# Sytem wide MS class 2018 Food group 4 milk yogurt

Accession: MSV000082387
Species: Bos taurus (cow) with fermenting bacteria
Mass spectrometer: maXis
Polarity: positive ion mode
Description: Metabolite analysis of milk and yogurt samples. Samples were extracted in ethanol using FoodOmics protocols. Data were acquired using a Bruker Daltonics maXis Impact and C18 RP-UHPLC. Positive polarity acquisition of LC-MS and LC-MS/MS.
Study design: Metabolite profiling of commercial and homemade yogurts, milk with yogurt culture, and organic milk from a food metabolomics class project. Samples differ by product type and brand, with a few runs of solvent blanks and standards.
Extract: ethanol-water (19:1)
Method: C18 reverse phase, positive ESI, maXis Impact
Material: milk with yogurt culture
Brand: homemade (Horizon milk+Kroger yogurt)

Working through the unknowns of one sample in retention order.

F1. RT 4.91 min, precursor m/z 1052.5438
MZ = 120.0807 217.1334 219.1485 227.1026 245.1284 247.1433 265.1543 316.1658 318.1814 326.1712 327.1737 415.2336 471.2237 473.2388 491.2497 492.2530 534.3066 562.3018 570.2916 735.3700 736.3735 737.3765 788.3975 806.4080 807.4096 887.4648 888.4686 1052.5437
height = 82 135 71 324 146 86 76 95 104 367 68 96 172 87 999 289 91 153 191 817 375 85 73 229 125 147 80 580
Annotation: [M+H]+ of C55H73N9O12; a weak lead is CC(NC(=O)C(NC(=O)C(N)Cc1ccccc1)C(C)C)C(=O)N1CCCC1C(=O)NC(Cc1ccccc1)C(=O)N1CCCC1C(=O)NC(CCC(=O)O)C(=O)NC(C(=O)NC(Cc1ccccc1)C(=O)O)C(C)C or something close to it. Class: Carboxylic acids and derivatives. Estimated probability 0.67.
Ranked candidates for C55H73N9O12 [M+H]+: 0.67 CC(NC(=O)C(NC(=O)C(N)Cc1ccccc1)C(C)C)C(=O)N1CCCC1C(=O)NC(Cc1ccccc1)C(=O)N1CCCC1C(=O)NC(CCC(=O)O)C(=O)NC(C(=O)NC(Cc1ccccc1)C(=O)O)C(C)C; 0.33 not listed
Peak assignments: 120.0807 C8H10N+; 217.1334 C13H17N2O+; 227.1026 C10H15N2O4+; 245.1284 C14H17N2O2+; 265.1543 C14H21N2O3+; 316.1658 C17H22N3O3+; 318.1814 C17H24N3O3+; 326.1712 C15H24N3O5+; 1052.5437 C55H74N9O12+ (precursor)

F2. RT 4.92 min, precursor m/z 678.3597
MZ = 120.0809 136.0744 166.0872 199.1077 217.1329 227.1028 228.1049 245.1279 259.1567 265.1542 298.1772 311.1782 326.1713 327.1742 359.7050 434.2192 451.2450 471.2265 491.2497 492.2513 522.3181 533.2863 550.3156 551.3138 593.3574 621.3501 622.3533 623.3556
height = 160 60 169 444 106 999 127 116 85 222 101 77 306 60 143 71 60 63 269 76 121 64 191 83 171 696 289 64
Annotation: By mass alone: 166.0872 C9H12NO2+, 120.0809 C8H10N+. Often a marker: 120.0809 (phenylalanine immonium); isomers are possible.

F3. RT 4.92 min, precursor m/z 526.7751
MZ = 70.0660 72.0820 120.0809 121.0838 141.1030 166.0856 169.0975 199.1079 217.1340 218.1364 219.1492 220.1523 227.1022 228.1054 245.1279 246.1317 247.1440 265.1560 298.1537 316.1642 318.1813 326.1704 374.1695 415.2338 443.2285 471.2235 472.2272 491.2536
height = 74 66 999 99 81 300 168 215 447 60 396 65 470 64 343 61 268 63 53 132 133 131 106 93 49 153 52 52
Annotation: By mass alone: 169.0975 C8H13N2O2+, 141.1030 C7H13N2O+, 120.0809 C8H10N+, 70.0660 C4H8N+. Often a marker: 120.0809 (phenylalanine immonium); isomers are possible.

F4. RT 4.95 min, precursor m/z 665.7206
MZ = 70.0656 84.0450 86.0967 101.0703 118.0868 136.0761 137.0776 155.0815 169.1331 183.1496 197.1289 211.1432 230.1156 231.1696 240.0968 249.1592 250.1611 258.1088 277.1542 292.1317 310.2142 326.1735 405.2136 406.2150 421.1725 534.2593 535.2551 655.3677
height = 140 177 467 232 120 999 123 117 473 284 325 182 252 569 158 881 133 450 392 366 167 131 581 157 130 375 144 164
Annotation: By mass alone: 136.0761 C8H10NO+, 118.0868 C5H12NO2+, 86.0967 C5H12N+, 84.0450 C4H6NO+, 70.0656 C4H8N+. Often a marker: 136.0761 (tyrosine immonium), 86.0967 (leucine or isoleucine immonium), 84.0450 (glutamate or glutamine fragment); isomers are possible.

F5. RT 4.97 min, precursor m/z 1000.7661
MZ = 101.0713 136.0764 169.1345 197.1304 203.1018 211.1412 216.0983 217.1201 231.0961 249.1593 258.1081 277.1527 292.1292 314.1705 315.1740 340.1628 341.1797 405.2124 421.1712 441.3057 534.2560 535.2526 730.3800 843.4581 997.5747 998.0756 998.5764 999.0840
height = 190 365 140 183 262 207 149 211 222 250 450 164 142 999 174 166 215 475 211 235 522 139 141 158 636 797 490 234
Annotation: By mass alone: 169.1345 C9H17N2O+, 136.0764 C8H10NO+, 101.0713 C4H9N2O+. Often a marker: 136.0764 (tyrosine immonium); isomers are possible.

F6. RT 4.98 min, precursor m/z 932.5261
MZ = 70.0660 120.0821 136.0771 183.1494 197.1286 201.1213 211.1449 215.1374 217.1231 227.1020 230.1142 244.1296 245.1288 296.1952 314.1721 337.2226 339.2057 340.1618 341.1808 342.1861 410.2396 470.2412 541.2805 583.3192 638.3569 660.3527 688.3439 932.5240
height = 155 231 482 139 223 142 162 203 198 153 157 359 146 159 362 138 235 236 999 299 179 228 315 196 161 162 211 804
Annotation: Unassigned.

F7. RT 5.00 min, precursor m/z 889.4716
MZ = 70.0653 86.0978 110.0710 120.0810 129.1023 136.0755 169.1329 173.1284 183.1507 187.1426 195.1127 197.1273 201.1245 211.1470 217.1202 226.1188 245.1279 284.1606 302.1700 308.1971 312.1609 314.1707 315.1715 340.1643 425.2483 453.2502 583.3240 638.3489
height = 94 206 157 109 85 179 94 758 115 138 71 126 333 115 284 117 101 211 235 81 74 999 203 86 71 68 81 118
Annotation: By mass alone: 129.1023 C6H13N2O+, 120.0810 C8H10N+, 110.0710 C5H8N3+, 70.0653 C4H8N+. Often a marker: 110.0710 (histidine immonium); isomers are possible.

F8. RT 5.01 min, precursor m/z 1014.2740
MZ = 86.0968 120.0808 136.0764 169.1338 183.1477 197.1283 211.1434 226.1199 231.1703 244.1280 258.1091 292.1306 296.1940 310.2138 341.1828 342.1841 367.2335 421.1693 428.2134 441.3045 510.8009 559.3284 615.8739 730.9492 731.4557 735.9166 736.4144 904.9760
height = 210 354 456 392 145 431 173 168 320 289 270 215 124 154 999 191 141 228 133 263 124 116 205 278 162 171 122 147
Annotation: By mass alone: 169.1338 C9H17N2O+, 136.0764 C8H10NO+, 120.0808 C8H10N+, 86.0968 C5H12N+. Often a marker: 136.0764 (tyrosine immonium), 120.0808 (phenylalanine immonium), 86.0968 (leucine or isoleucine immonium); isomers are possible.

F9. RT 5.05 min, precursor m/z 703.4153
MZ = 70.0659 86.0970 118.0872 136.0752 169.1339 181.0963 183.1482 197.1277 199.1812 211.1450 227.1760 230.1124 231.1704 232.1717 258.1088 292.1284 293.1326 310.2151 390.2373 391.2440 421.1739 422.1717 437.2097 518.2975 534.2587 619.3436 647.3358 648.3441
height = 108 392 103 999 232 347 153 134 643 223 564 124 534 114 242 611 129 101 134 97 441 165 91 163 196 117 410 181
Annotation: By mass alone: 169.1339 C9H17N2O+, 86.0970 C5H12N+, 70.0659 C4H8N+. Often a marker: 86.0970 (leucine or isoleucine immonium); isomers are possible.

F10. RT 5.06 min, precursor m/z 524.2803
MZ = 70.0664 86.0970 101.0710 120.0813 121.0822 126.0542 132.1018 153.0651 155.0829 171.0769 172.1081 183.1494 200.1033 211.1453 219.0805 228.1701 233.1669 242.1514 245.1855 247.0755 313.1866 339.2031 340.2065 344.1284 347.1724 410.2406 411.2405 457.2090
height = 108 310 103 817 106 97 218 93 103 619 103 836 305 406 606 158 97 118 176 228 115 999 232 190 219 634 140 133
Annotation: By mass alone: 172.1081 C7H14N3O2+, 171.0769 C7H11N2O3+, 120.0813 C8H10N+, 101.0710 C4H9N2O+, 86.0970 C5H12N+. Often a marker: 120.0813 (phenylalanine immonium), 86.0970 (leucine or isoleucine immonium); isomers are possible.

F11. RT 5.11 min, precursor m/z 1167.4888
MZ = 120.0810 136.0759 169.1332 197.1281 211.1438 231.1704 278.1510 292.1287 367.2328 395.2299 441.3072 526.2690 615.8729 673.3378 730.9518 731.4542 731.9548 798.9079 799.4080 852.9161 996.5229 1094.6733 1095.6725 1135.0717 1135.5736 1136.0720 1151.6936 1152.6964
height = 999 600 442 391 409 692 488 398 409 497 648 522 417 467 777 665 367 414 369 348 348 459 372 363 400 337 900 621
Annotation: By mass alone: 136.0759 C8H10NO+, 120.0810 C8H10N+. Often a marker: 136.0759 (tyrosine immonium), 120.0810 (phenylalanine immonium); isomers are possible.

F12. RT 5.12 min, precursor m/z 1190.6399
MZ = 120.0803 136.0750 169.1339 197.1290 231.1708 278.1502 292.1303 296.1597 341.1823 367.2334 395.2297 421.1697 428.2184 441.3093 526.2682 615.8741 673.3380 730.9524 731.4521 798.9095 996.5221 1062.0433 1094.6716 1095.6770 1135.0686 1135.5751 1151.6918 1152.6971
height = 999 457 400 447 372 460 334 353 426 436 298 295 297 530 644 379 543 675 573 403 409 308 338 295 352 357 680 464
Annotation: By mass alone: 169.1339 C9H17N2O+, 120.0803 C8H10N+. Often a marker: 120.0803 (phenylalanine immonium); isomers are possible.

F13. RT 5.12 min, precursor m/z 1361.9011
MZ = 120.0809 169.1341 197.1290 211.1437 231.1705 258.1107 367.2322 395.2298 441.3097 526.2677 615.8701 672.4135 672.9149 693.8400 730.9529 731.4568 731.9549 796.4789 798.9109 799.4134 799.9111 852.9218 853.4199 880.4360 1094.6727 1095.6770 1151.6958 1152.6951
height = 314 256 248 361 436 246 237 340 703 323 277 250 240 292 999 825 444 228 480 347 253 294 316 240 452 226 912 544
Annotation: By mass alone: 169.1341 C9H17N2O+, 120.0809 C8H10N+. Often a marker: 120.0809 (phenylalanine immonium); isomers are possible.

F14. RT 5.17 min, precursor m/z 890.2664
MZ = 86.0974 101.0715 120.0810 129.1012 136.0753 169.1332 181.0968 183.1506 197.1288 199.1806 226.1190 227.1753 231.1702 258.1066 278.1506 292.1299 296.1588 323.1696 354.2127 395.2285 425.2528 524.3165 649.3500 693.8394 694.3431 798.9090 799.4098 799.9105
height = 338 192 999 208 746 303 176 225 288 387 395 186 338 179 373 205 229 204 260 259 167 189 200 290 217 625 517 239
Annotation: By mass alone: 120.0810 C8H10N+, 101.0715 C4H9N2O+. Often a marker: 120.0810 (phenylalanine immonium); isomers are possible.

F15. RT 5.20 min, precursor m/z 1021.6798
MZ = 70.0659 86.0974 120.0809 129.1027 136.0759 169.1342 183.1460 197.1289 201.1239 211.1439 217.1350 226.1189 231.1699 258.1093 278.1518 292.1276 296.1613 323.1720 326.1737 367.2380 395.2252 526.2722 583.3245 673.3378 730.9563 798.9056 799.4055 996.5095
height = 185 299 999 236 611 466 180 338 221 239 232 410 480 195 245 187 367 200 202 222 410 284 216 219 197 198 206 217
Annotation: By mass alone: 169.1342 C9H17N2O+, 136.0759 C8H10NO+, 129.1027 C6H13N2O+, 120.0809 C8H10N+, 70.0659 C4H8N+. Often a marker: 136.0759 (tyrosine immonium), 120.0809 (phenylalanine immonium), 70.0659 (proline immonium); isomers are possible.

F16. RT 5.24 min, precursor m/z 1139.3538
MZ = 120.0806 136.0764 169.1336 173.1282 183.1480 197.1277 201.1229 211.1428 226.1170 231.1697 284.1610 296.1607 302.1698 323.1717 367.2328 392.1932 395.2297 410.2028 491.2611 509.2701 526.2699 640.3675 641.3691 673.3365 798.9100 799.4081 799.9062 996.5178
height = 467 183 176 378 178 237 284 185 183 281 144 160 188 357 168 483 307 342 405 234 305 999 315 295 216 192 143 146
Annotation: By mass alone: 136.0764 C8H10NO+, 120.0806 C8H10N+. Often a marker: 136.0764 (tyrosine immonium), 120.0806 (phenylalanine immonium); isomers are possible.

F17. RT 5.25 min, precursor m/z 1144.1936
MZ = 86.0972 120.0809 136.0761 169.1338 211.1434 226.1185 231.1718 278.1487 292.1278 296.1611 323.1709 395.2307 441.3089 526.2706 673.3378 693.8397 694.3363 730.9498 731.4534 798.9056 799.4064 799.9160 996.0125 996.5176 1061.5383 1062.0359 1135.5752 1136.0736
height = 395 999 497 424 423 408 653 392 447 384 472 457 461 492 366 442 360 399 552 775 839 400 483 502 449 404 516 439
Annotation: By mass alone: 169.1338 C9H17N2O+, 136.0761 C8H10NO+, 120.0809 C8H10N+, 86.0972 C5H12N+. Often a marker: 136.0761 (tyrosine immonium), 120.0809 (phenylalanine immonium), 86.0972 (leucine or isoleucine immonium); isomers are possible.

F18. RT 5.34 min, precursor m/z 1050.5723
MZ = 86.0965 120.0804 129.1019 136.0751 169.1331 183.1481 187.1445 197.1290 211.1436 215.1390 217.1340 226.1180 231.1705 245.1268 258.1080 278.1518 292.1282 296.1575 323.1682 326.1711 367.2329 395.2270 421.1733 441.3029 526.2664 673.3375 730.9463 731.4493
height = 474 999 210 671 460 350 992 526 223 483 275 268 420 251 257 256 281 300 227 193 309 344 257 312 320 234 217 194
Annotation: By mass alone: 120.0804 C8H10N+, 86.0965 C5H12N+. Often a marker: 120.0804 (phenylalanine immonium), 86.0965 (leucine or isoleucine immonium); isomers are possible.

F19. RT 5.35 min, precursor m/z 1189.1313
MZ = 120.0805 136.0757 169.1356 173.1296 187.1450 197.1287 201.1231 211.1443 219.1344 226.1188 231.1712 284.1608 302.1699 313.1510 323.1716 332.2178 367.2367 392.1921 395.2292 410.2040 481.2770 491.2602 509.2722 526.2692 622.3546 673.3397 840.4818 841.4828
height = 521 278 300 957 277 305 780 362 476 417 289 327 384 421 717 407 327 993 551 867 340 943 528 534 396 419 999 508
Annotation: By mass alone: 136.0757 C8H10NO+, 120.0805 C8H10N+. Often a marker: 136.0757 (tyrosine immonium), 120.0805 (phenylalanine immonium); isomers are possible.
